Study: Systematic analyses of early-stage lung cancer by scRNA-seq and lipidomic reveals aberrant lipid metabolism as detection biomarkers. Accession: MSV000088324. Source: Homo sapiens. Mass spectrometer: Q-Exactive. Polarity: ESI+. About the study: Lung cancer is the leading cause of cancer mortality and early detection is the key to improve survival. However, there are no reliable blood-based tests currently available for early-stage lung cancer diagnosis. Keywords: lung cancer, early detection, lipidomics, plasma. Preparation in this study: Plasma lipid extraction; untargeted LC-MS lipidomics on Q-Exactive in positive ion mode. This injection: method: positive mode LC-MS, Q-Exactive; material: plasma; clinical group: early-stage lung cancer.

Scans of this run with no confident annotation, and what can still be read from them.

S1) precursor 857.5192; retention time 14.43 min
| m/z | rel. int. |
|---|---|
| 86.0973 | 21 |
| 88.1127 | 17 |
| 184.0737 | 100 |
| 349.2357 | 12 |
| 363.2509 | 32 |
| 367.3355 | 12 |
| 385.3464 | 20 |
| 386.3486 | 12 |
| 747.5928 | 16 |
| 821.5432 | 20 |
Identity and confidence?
Losses from the precursor: HCl to 821.5432. By mass alone: 88.1127 C5H14N+, 86.0973 C5H12N+.

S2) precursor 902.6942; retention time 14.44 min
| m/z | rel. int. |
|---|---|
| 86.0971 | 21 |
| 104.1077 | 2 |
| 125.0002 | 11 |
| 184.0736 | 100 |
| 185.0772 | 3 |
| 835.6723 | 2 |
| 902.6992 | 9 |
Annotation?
Ion C54H97NO7P+, likely [M+H]+ of C54H96NO7P; structure open.
Assigned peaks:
- 902.6992: precursor
- 184.0736: C5H15NO4P+
- 125.0002: C2H6O4P+
- 86.0971: C5H12N+

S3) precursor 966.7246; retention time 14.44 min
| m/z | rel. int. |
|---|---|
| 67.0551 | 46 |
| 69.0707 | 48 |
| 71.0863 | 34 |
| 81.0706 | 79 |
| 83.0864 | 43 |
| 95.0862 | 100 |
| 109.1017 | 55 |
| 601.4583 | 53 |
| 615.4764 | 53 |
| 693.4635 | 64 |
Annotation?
By mass alone: 109.1017 C8H13+, 95.0862 C7H11+, 83.0864 C6H11+, 81.0706 C6H9+, 71.0863 C5H11+, 69.0707 C5H9+, 67.0551 C5H7+.

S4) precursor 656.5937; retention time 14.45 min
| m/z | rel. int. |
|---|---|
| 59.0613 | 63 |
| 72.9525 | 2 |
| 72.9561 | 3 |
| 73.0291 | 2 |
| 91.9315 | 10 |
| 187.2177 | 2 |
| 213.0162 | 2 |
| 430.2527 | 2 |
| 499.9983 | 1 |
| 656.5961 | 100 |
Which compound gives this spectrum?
Ion formula probably C41H79NNaO3+. Another ion of the same compound would help confirm this.

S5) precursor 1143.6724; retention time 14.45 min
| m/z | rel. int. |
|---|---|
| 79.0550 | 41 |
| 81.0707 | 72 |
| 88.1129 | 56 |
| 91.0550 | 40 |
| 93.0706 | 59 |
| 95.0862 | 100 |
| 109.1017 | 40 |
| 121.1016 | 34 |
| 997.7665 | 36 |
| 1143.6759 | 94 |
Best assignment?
By mass alone: 121.1016 C9H13+, 109.1017 C8H13+, 95.0862 C7H11+, 93.0706 C7H9+, 91.0550 C7H7+, 88.1129 C5H14N+, 81.0707 C6H9+, 79.0550 C6H7+. Commonly read as 91.0550 (benzyl or tropylium), though other structures fit.

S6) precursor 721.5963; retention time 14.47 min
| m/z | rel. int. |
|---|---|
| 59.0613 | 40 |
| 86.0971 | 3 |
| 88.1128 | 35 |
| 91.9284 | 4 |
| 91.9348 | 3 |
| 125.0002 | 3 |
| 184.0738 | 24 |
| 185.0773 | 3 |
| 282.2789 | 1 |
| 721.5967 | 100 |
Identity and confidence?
By mass alone: 88.1128 C5H14N+, 86.0971 C5H12N+, 59.0613 C2H7N2+.

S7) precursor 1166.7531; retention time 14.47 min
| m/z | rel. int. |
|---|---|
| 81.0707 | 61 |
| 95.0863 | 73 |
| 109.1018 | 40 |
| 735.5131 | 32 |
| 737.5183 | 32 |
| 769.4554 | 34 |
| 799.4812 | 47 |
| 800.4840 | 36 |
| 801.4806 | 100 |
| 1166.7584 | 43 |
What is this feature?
By mass alone: 109.1018 C8H13+, 95.0863 C7H11+, 81.0707 C6H9+.

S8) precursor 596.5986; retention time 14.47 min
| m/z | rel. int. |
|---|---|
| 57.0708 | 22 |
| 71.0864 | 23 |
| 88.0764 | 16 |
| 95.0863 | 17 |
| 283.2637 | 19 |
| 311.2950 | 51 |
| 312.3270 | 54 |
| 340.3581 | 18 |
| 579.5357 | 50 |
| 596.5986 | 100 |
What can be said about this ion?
Composition C38H78NO3+; not identified further. This scan alone may not settle the call.
Assigned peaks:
- 596.5986: precursor
- 340.3581: C22H46NO+
- 312.3270: C20H42NO+
- 311.2950: C20H39O2+
- 283.2637: C18H35O2+
- 95.0863: C7H11+
- 71.0864: C5H11+
- 57.0708: C4H9+
